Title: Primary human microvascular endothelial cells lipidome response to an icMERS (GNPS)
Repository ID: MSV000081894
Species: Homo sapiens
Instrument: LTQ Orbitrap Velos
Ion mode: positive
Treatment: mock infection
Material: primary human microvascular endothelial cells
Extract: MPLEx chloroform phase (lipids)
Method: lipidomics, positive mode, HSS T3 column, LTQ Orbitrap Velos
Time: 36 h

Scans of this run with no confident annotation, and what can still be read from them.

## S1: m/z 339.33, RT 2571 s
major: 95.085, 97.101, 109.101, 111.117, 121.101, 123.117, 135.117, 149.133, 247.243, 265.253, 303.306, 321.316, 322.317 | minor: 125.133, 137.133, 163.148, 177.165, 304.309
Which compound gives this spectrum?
Low-mass fragments fit 137.133 C10H17+, 135.117 C10H15+, 125.133 C9H17+, 123.117 C9H15+, 121.101 C9H13+, 111.117 C8H15+, 109.101 C8H13+, 97.101 C7H13+, 95.085 C7H11+.

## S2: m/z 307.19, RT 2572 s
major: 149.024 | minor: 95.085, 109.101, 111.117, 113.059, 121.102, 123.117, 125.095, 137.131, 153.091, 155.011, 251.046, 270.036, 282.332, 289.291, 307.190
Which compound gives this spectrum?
No annotation.

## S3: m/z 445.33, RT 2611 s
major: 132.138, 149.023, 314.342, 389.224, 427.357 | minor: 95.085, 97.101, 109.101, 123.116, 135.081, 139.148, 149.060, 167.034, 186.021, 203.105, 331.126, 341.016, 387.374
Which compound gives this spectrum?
Low-mass fragments fit 139.148 C10H19+, 132.138 C7H18NO+, 97.101 C7H13+.

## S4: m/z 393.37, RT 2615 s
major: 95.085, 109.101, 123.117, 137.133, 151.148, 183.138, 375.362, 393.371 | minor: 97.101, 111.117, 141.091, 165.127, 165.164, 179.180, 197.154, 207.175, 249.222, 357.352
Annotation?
Low-mass fragments fit 165.164 C12H21+, 151.148 C11H19+, 137.133 C10H17+, 123.117 C9H15+, 111.117 C8H15+, 109.101 C8H13+, 97.101 C7H13+, 95.085 C7H11+.

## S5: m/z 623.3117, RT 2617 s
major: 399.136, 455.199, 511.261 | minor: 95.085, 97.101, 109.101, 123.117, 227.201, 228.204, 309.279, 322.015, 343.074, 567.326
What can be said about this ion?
Low-mass fragments fit 109.101 C8H13+, 95.085 C7H11+.

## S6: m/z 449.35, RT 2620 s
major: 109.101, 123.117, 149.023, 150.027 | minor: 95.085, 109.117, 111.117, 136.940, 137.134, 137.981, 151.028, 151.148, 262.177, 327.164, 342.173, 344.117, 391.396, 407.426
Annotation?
Low-mass fragments fit 151.148 C11H19+, 123.117 C9H15+, 111.117 C8H15+, 109.101 C8H13+, 95.085 C7H11+.

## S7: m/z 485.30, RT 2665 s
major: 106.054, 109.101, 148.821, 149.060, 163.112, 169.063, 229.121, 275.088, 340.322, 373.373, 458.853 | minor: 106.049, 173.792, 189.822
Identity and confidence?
Low-mass fragments fit 109.101 C8H13+, 106.049 C3H8NO3+.

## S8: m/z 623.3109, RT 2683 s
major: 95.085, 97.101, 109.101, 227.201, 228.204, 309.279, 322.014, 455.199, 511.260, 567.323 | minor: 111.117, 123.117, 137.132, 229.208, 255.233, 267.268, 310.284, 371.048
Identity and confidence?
Low-mass fragments fit 137.132 C10H17+, 123.117 C9H15+, 111.117 C8H15+, 109.101 C8H13+, 97.101 C7H13+, 95.085 C7H11+.

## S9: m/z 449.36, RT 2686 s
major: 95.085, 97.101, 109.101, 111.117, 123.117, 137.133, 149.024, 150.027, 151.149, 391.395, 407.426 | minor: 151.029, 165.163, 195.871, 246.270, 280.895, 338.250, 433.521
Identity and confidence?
Low-mass fragments fit 165.163 C12H21+, 151.149 C11H19+, 137.133 C10H17+, 123.117 C9H15+, 111.117 C8H15+, 109.101 C8H13+, 97.101 C7H13+, 95.085 C7H11+.

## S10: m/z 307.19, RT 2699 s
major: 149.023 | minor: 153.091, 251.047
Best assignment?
No annotation.

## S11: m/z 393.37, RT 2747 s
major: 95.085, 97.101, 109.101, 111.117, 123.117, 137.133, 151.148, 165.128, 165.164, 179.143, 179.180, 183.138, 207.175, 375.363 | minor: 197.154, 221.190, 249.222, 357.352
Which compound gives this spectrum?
Low-mass fragments fit 165.164 C12H21+, 165.128 C11H17O+, 151.148 C11H19+, 137.133 C10H17+, 123.117 C9H15+, 111.117 C8H15+, 109.101 C8H13+, 97.101 C7H13+, 95.085 C7H11+.

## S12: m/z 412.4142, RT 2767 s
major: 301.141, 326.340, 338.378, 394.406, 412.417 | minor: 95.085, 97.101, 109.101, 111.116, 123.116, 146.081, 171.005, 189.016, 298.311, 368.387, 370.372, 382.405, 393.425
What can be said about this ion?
Low-mass fragments fit 146.081 C6H12NO3+, 123.116 C9H15+, 111.116 C8H15+, 109.101 C8H13+, 97.101 C7H13+, 95.085 C7H11+.

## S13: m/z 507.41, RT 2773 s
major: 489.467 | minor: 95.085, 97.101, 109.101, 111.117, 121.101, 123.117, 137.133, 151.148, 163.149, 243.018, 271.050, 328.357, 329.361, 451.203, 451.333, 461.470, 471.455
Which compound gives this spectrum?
Low-mass fragments fit 163.149 C12H19+, 151.148 C11H19+, 137.133 C10H17+, 123.117 C9H15+, 121.101 C9H13+, 111.117 C8H15+, 109.101 C8H13+, 97.101 C7H13+, 95.085 C7H11+.

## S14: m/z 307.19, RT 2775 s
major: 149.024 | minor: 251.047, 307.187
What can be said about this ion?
Unknown.

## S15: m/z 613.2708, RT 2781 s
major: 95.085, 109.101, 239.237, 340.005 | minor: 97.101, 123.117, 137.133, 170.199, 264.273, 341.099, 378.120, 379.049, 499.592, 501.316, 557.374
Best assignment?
Low-mass fragments fit 137.133 C10H17+, 123.117 C9H15+, 109.101 C8H13+, 97.101 C7H13+, 95.085 C7H11+.
